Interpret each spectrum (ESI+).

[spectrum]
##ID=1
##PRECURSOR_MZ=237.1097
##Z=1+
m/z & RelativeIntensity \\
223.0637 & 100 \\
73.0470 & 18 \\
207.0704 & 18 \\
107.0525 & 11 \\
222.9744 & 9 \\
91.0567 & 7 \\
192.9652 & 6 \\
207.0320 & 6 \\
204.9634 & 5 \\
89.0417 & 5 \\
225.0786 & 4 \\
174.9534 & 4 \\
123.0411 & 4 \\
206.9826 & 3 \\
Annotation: Reads as siloxane background ion. (p = 0.95) The spectrum may be mixed. tR 8.1 min. Energy setting: 32.

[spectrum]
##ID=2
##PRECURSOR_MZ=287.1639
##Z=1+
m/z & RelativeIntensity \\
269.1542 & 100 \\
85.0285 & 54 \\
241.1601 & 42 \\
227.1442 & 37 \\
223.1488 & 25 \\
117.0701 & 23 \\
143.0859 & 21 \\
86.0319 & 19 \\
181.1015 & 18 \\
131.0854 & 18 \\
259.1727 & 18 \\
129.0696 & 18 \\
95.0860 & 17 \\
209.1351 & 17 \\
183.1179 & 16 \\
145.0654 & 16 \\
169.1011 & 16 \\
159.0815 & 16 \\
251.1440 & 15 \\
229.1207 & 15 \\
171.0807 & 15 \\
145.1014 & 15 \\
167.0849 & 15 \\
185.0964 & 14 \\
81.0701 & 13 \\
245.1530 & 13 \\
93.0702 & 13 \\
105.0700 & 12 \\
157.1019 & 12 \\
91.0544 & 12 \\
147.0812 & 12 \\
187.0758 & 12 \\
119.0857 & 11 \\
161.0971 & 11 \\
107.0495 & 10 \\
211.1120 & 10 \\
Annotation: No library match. No confident formula. Losses from the precursor: H2O to 269.1542, 2 H2O to 251.1440, C2H2O to 245.1530, CH2O2 + H2O to 223.1488. Low-mass fragments fit 169.1011 C13H13+, 157.1019 C12H13+, 145.1014 C11H13+, 143.0859 C11H11+, 131.0854 C10H11+, 129.0696 C10H9+, 119.0857 C9H11+, 117.0701 C9H9+, 107.0495 C7H7O+, 105.0700 C8H9+, 95.0860 C7H11+, 93.0702 C7H9+, 91.0544 C7H7+, 85.0285 C4H5O2+, 81.0701 C6H9+. tR 8.1 min. Energy setting: 32.

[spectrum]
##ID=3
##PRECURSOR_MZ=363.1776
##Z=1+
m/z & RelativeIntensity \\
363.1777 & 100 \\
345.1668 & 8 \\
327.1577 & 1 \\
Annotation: Ion formula probably C18H28NaO6+. (p = 0.54). tR 8.1 min. Energy setting: 32.
Peak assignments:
345.1668: C18H26NaO5+ (loss of H2O)
363.1777: C18H28NaO6+ precursor

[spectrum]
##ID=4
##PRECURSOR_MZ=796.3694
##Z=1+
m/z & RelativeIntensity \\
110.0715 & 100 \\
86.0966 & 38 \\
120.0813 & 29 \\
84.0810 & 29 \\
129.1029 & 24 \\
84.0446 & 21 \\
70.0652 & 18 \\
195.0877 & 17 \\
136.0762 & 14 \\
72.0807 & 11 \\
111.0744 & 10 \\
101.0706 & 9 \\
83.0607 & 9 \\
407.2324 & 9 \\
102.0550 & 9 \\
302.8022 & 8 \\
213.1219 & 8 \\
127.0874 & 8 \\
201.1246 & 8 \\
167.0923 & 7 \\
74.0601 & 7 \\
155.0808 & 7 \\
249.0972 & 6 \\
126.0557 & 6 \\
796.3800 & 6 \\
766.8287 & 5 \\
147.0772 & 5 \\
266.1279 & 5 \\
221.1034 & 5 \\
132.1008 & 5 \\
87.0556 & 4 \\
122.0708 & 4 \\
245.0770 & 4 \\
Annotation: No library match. No confident formula. Low-mass fragments fit 136.0762 C8H10NO+, 129.1029 C6H13N2O+, 120.0813 C8H10N+, 110.0715 C5H8N3+, 102.0550 C4H8NO2+, 101.0706 C4H9N2O+, 86.0966 C5H12N+, 84.0810 C5H10N+, 84.0446 C4H6NO+, 83.0607 C4H7N2+, 74.0601 C3H8NO+, 72.0807 C4H10N+, 70.0652 C4H8N+. The spectrum may be mixed. tR 8.1 min. Energy setting: 32.

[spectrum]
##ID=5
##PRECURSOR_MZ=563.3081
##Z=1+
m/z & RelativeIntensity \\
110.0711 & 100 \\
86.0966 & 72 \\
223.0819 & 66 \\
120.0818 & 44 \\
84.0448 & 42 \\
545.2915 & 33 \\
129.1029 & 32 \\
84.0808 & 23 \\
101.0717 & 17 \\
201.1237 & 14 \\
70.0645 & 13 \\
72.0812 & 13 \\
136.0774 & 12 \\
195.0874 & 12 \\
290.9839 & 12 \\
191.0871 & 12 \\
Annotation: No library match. No confident formula. Low-mass fragments fit 129.1029 C6H13N2O+, 110.0711 C5H8N3+, 86.0966 C5H12N+, 84.0808 C5H10N+, 84.0448 C4H6NO+, 72.0812 C4H10N+. tR 8.2 min. Energy setting: 32.

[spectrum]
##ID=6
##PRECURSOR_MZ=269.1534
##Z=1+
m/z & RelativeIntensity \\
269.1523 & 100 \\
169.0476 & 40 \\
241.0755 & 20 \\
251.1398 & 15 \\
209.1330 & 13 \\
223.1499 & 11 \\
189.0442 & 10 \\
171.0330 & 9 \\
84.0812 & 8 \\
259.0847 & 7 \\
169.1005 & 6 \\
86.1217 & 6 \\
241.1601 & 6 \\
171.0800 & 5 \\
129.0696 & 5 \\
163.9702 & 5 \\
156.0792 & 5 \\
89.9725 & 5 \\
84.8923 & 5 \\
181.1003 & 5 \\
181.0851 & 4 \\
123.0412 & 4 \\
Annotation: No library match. No confident formula. Losses from the precursor: C2H4O2 to 209.1330. Low-mass fragments fit 129.0696 C10H9+, 84.0812 C5H10N+. tR 8.1 min. Energy setting: 32.

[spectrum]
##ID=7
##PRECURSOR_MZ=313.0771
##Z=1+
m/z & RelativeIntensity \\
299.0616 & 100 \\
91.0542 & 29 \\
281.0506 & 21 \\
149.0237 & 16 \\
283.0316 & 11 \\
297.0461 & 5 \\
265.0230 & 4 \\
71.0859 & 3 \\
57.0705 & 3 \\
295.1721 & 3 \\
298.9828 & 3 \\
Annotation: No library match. No confident formula. Low-mass fragments fit 91.0542 C7H7+. The spectrum may be mixed. tR 8.0 min. Energy setting: 32.

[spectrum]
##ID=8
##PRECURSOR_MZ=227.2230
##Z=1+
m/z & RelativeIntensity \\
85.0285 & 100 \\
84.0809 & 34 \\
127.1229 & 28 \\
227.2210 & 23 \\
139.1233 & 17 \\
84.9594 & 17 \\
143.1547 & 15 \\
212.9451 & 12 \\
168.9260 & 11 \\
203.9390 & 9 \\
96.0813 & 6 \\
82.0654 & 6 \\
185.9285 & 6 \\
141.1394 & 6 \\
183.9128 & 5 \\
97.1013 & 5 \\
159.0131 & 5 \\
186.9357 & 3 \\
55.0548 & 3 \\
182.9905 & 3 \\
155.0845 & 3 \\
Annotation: Ion formula probably C12H27N4+. The spectrum may be mixed. tR 8.1 min. Energy setting: 32.

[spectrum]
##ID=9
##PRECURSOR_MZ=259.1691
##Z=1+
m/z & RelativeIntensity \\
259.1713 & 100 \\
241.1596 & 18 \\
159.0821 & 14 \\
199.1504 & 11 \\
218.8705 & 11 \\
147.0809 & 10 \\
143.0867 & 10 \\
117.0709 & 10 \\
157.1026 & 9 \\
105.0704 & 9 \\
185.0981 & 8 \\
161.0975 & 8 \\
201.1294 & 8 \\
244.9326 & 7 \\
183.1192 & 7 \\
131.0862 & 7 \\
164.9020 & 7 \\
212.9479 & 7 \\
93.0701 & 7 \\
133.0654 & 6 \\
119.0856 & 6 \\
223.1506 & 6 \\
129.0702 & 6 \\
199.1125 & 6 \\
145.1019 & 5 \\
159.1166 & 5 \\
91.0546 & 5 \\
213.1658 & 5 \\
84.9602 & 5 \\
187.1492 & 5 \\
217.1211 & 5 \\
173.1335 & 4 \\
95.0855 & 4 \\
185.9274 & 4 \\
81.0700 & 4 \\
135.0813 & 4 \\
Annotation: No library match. No confident formula. Losses from the precursor: H2O to 241.1596. Low-mass fragments fit 159.1166 C12H15+, 145.1019 C11H13+, 131.0862 C10H11+, 129.0702 C10H9+, 119.0856 C9H11+, 105.0704 C8H9+, 95.0855 C7H11+, 93.0701 C7H9+, 91.0546 C7H7+, 81.0700 C6H9+. tR 8.1 min. Energy setting: 32.

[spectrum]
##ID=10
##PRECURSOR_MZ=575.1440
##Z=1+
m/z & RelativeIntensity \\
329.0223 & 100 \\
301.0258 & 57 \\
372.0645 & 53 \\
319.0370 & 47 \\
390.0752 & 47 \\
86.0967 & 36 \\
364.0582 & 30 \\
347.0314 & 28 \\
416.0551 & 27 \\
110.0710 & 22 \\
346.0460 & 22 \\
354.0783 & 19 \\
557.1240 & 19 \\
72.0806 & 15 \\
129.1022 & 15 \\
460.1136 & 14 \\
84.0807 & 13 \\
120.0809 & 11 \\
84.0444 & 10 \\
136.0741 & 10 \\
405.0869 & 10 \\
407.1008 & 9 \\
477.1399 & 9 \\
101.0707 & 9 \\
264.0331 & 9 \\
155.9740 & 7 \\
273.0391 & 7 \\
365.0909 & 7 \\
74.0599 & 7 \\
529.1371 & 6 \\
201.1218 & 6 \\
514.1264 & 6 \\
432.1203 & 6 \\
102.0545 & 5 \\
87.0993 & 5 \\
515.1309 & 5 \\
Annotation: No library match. No confident formula. Losses from the precursor: C8H13NO5 to 372.0645. Low-mass fragments fit 129.1022 C6H13N2O+, 120.0809 C8H10N+, 110.0710 C5H8N3+, 101.0707 C4H9N2O+, 86.0967 C5H12N+, 84.0807 C5H10N+, 84.0444 C4H6NO+, 74.0599 C3H8NO+, 72.0806 C4H10N+. tR 8.1 min. Energy setting: 32.

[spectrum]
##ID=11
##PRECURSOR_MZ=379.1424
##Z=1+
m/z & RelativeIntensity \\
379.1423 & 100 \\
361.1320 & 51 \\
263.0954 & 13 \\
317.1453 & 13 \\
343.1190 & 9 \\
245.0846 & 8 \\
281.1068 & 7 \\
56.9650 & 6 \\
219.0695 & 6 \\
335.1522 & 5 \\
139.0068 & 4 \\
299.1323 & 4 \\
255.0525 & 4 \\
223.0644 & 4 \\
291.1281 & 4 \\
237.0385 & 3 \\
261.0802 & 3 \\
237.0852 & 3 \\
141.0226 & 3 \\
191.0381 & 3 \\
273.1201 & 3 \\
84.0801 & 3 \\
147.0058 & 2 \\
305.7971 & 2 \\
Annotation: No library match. No confident formula. Losses from the precursor: H2O to 361.1320, CO2 to 335.1522. tR 8.1 min. Energy setting: 32.

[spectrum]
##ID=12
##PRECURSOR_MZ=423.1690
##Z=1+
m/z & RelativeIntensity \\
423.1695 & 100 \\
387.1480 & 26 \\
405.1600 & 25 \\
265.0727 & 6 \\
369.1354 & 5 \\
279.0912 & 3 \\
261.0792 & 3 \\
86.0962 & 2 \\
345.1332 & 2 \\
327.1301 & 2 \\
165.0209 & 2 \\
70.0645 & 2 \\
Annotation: Reads as metal adduct ion. (p = 0.51). tR 8.1 min. Energy setting: 32.

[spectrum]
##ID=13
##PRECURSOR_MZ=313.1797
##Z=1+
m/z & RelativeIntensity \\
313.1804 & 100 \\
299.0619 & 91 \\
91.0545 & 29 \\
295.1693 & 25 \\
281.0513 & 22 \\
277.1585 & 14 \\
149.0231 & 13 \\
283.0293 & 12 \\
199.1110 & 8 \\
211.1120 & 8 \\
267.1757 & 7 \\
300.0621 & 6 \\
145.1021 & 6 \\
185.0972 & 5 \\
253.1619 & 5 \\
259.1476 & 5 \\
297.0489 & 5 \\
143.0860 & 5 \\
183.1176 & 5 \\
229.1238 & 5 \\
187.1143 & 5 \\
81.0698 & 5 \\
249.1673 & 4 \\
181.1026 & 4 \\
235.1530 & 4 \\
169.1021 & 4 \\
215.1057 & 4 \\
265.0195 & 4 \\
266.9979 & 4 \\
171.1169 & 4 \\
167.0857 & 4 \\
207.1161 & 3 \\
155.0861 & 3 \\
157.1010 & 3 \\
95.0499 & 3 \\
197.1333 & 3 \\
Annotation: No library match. No confident formula. Losses from the precursor: H2O to 295.1693, 2 H2O to 277.1585. Low-mass fragments fit 143.0860 C11H11+, 91.0545 C7H7+, 81.0698 C6H9+. tR 8.1 min. Energy setting: 32.

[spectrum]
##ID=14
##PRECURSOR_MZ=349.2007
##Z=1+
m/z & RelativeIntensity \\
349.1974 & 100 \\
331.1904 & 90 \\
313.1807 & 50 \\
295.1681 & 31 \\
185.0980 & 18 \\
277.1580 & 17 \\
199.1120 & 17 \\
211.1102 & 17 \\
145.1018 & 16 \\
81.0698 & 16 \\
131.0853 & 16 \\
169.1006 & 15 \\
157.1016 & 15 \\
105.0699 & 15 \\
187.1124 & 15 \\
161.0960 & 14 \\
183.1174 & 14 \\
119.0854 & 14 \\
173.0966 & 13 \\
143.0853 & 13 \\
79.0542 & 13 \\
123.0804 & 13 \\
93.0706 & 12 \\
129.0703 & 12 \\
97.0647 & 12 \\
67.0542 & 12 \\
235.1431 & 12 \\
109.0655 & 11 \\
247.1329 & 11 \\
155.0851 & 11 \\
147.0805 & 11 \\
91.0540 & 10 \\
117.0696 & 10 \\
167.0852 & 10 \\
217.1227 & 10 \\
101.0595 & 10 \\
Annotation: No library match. No confident formula. Losses from the precursor: H2O to 331.1904, 2 H2O to 313.1807, 3 H2O to 295.1681. Low-mass fragments fit 157.1016 C12H13+, 155.0851 C12H11+, 145.1018 C11H13+, 143.0853 C11H11+, 131.0853 C10H11+, 129.0703 C10H9+, 123.0804 C8H11O+, 119.0854 C9H11+, 117.0696 C9H9+, 105.0699 C8H9+, 101.0595 C5H9O2+, 97.0647 C6H9O+, 93.0706 C7H9+, 91.0540 C7H7+, 81.0698 C6H9+, 79.0542 C6H7+, 67.0542 C5H7+. tR 8.1 min. Energy setting: 32.

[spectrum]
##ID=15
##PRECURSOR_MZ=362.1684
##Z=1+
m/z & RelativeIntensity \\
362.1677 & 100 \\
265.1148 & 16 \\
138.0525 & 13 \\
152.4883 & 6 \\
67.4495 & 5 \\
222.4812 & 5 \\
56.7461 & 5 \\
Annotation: Composition C16H25N3NaO5+; not identified further. tR 8.0 min. Energy setting: 32.

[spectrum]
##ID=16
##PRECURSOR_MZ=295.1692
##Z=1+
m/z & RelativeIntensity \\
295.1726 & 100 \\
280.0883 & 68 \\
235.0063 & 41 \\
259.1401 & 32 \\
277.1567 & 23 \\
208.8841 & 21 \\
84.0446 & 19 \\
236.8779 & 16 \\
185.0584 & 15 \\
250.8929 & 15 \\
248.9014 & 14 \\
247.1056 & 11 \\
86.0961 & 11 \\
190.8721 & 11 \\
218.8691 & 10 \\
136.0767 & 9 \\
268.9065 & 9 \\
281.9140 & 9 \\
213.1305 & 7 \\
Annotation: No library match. No confident formula. Low-mass fragments fit 86.0961 C5H12N+, 84.0446 C4H6NO+. tR 8.2 min. Energy setting: 32.

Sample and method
Source: Homo sapiens
Acquired on: Thermo Q Exactive HF-X Orbitrap
Clinical group: low semen quality
Birth outcome: Live birth
Material: seminal plasma
Sample: seminal quality: LSQ
Title: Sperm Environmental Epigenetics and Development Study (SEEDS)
